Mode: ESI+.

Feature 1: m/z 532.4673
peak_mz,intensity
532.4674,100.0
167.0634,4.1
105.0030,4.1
Tentative composition C34H62NO3+. This scan alone may not settle the call. Retention 8.9 min.

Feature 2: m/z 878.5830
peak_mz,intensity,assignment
812.6536,9.8,
812.6058,11.0,
812.5058,8.3,
812.4387,6.7,
811.5955,46.2,
811.4800,7.0,
810.5991,77.1,
808.4641,7.9,
806.5453,7.0,
753.5277,12.4,
752.5394,24.1,
751.5218,45.2,
751.3835,5.6,
750.5867,5.4,
748.4862,5.6,C40H72NNaO8P+
747.4708,6.1,
629.5485,5.5,
628.5268,14.8,
627.5339,38.9,
625.5031,5.6,
607.5553,6.2,
606.5519,5.7,
605.5488,15.2,
305.9832,6.6,
184.0737,9.5,
164.9938,18.4,
147.9813,6.5,
146.9835,100.0,C4H4O4P+
Tentative composition C47H86NNaO10P+. This ion alone may not settle the call. Retention 9.0 min.

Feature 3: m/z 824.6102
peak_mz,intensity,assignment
824.6085,8.2,C47H87NO8P+ (precursor)
822.5383,5.9,
767.4760,4.4,
766.5426,5.9,
765.6021,5.1,
765.5426,9.9,C44H78O8P+
764.5953,5.9,C45H83NO6P+
754.5344,6.8,C42H77NO8P+
753.5410,4.5,C43H78O8P+
753.5013,4.4,
752.5320,3.8,
695.4642,3.5,
645.4768,4.1,
644.4729,3.7,
643.4724,12.7,C36H68O7P+
642.5536,6.3,C38H77NO4P+
641.5524,12.6,
641.4932,5.0,C37H70O6P+
640.6089,5.9,
620.5702,3.7,
619.5613,9.0,C40H75O4+
619.4407,4.5,
570.4478,4.5,
569.4515,5.3,C30H66O7P+
185.0781,5.9,
184.0735,100.0,C5H15NO4P+
164.9936,5.3,C4H6O5P+
146.9830,72.6,C4H4O4P+
Tentative composition C47H87NO8P+. Retention 9.1 min.

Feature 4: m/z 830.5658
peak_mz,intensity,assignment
830.5749,18.9,C46H82NNaO8P+ (precursor)
828.5385,13.9,
774.5129,10.4,C43H76NaO8P+•
773.5094,17.8,C43H75NaO8P+
773.4545,11.2,
772.5034,11.0,C43H74NaO8P+•
772.4417,4.8,
771.4968,21.9,C43H73NaO8P+
770.4789,5.8,
769.4712,16.3,
650.5188,16.6,
649.5043,36.5,
648.4989,17.9,
647.4998,47.5,
647.4016,5.5,C35H61NaO7P+
646.4939,10.6,
645.4836,27.7,
645.4121,5.0,
627.5329,8.9,
626.5363,4.9,
625.5162,9.0,
623.4875,6.4,
185.0761,6.3,
184.0742,77.6,
164.9948,6.1,
146.9826,100.0,
146.9469,5.6,C3O5P+
95.0889,4.8,
Composition C46H82NNaO8P+; not identified further. Class: Glycerophospholipids. Retention 9.2 min.

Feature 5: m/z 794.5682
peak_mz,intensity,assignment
794.5676,5.8,C45H81NO8P+ (precursor)
743.4600,2.2,
736.5027,3.5,
735.4954,6.2,C42H72O8P+
620.4617,2.0,
619.4641,4.4,
613.5114,3.1,
612.5060,3.0,
611.5010,9.4,
589.5188,3.8,
339.2909,4.0,
185.0790,11.2,
184.0746,100.0,C12H10NO+
146.9836,27.7,C4H4O4P+
125.0012,3.5,
Ion C45H81NO8P+, likely [M+H]+ of C45H80NO8P; structure open. Class: Glycerophospholipids. This scan alone may not settle the call. Retention 9.3 min.

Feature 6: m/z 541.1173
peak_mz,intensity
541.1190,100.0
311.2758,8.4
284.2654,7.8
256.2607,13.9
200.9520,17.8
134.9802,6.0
Likely siloxane background ion. This scan alone may not settle the call. Retention 9.3 min.

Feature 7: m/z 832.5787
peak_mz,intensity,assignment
832.5840,26.4,C46H84NNaO8P+ (precursor)
830.5649,7.4,
775.5209,4.8,C43H77NaO8P+
774.5114,21.2,C43H76NaO8P+•
773.5096,31.2,C43H75NaO8P+
772.4750,4.5,
771.5095,5.1,
771.4681,4.6,
770.4868,5.8,
769.4921,4.0,
743.4659,3.8,
651.5186,7.0,
650.5273,26.5,
649.5150,69.9,
648.5090,7.0,
647.5008,16.7,
646.4703,9.5,
645.4941,7.5,C38H71NaO4P+
628.5423,7.4,
627.5297,16.0,
625.5145,3.9,
619.4774,5.7,
489.2291,5.7,
341.3087,6.9,
203.1826,4.1,
184.0743,49.3,C12H10NO+
164.9969,6.4,
146.9828,100.0,
Tentative composition C46H84NNaO8P+. Class: Glycerophospholipids. Retention 9.3 min.

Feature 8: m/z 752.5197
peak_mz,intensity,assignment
752.5184,30.4,C42H75NO8P+ (precursor)
695.4526,5.0,
694.4459,10.4,C38H65NO8P+
693.4465,26.7,C39H66O8P+
693.3196,2.1,
571.4562,9.1,
570.4548,19.2,
569.4511,47.1,C30H66O7P+
569.3406,3.2,
549.4898,4.4,
549.4560,2.4,
548.4700,8.6,
547.4702,20.4,C35H63O4+
439.2285,2.8,
361.2808,2.9,
239.2376,2.6,
237.2243,2.4,
216.9192,2.3,
184.0743,64.3,C12H10NO+
164.9970,3.7,
146.9832,100.0,C4H4O4P+
124.9973,2.1,
Tentative composition C42H75NO8P+. Retention 9.5 min.

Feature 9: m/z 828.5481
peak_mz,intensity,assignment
828.5500,33.9,C46H80NNaO8P+ (precursor)
824.5803,3.4,
773.5071,19.1,
771.4980,6.9,
770.4759,16.0,C42H70NNaO8P+
769.4786,36.8,C43H71NaO8P+
769.3516,3.4,
650.5175,4.2,
650.4664,2.8,
649.5163,34.8,
648.5004,4.5,C42H66NO4+
647.5005,12.7,
646.4875,33.9,
645.4838,82.0,
645.3682,4.8,
627.5264,8.9,
625.5217,2.8,
624.5049,7.4,C35H72NNaO4P+
623.5017,14.2,
489.2379,3.5,
487.2219,4.7,C25H37NaO6P+
341.3058,5.4,C21H41O3+
339.2827,8.6,
226.9535,3.5,
184.0751,14.4,C12H10NO+
164.9910,3.8,
147.9905,2.9,
146.9835,100.0,C4H4O4P+
Tentative composition C46H80NNaO8P+. Retention 9.5 min.

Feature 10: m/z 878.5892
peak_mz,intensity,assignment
816.5145,6.5,
813.6371,7.1,
812.6005,17.7,
811.6110,30.2,
811.5317,9.7,
811.4601,11.8,
810.6027,74.3,
810.4935,13.2,
810.4570,10.2,
753.5343,11.3,
752.5116,19.1,
752.4231,6.6,
751.5271,36.5,
751.3647,5.9,
694.5402,5.9,
692.5420,11.8,
692.4997,8.3,
691.5192,8.9,
628.5255,10.1,
627.5287,33.5,
619.4739,6.6,
606.5413,7.3,
605.5325,12.6,C35H73O7+
226.9490,16.8,
184.0771,9.2,
164.9907,11.5,
158.9647,14.4,
146.9835,100.0,C4H4O4P+
Tentative composition C47H86NNaO10P+. This ion alone may not settle the call. Retention 9.5 min.

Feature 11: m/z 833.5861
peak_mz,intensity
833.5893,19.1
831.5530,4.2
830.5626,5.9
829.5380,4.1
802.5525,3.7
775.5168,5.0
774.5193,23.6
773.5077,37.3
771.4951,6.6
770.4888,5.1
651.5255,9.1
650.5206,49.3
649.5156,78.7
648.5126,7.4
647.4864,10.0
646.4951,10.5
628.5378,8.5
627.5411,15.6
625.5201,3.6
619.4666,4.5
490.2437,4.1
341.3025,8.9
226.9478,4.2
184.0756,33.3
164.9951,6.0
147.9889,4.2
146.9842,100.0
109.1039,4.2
Probably PC 40:7, C48H82NO8P, as [M+H]+. The selected precursor is its M+1 isotope peak. Retention 9.5 min.

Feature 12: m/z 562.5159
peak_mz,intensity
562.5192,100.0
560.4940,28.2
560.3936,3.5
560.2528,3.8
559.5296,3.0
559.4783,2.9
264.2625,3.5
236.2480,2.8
Composition C36H68NO3+; not identified further. This scan alone may not settle the call. Retention 9.6 min.

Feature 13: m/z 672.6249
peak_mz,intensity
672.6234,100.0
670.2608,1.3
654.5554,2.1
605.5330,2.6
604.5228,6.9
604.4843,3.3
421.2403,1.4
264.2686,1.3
Composition C42H83NNaO3+; not identified further. This ion alone may not settle the call. Retention 9.6 min.

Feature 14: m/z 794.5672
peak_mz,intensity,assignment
794.5667,6.2,C45H81NO8P+ (precursor)
782.5180,2.1,
780.5603,2.3,
743.4827,2.5,
737.5322,2.6,
736.4843,2.4,
735.4904,4.4,C42H72O8P+
732.4647,2.1,
672.5867,2.8,
627.5313,2.2,
621.4559,2.4,
619.4642,7.6,
612.5032,3.0,
612.4617,2.2,
611.5016,6.6,
607.4569,2.5,
597.4755,2.0,
590.5230,2.6,
570.4600,2.1,
339.2843,2.5,
313.2702,2.5,
198.9623,2.2,
186.0762,3.5,
185.0747,12.4,
184.0727,100.0,C5H15NO4P+
184.0183,3.3,
164.9950,2.8,
146.9836,42.2,C4H4O4P+
Tentative composition C45H81NO8P+. This scan alone may not settle the call. Retention 9.7 min.

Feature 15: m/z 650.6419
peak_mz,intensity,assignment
632.6411,2.8,
632.6154,2.7,
614.6316,2.4,
283.2688,3.1,
282.2730,14.5,
281.2156,2.4,
266.2751,4.3,
265.2706,15.4,
265.1931,2.3,
264.2677,100.0,C18H34N+
264.1764,2.0,
252.2679,11.0,C17H34N+
Tentatively the lipid Cer 42:1;O2 (C42H83NO3, [M+H]+). This scan alone may not settle the call. Retention 9.7 min.

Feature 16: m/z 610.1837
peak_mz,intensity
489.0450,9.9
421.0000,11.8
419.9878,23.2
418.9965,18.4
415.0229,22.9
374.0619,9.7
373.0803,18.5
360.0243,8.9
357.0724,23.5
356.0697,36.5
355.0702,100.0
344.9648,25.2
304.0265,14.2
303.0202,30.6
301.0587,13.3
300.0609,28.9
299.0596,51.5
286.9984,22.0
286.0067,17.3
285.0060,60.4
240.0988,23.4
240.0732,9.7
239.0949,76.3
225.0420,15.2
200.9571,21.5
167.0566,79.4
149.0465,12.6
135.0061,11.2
Likely siloxane background ion. Retention 9.8 min.

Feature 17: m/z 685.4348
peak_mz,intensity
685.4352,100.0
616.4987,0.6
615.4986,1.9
Composition C42H63NaO4P+; not identified further. This ion alone may not settle the call. Retention 9.8 min.

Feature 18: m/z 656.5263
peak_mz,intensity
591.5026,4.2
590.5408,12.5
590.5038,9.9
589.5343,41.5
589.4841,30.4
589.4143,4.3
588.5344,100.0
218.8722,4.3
Likely inorganic or metal-containing ion. Retention 9.9 min.

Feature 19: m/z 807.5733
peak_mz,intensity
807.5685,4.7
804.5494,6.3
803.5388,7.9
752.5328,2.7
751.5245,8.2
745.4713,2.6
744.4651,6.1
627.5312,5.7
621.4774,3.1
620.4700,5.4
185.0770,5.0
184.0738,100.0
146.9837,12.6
Tentatively the lipid PC 38:6 (C46H80NO8P, [M+H]+). The selected precursor is its M+1 isotope peak. Retention 10.0 min.

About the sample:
Source given for the study: animalia
Acquired on: maXis
Preparation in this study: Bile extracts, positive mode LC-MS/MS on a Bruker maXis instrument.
Method: positive mode LC-MS/MS, maXis
Material: bile
Title: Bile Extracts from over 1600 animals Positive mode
Tags: Bile Acids, Animals, Bile Salts
Accession: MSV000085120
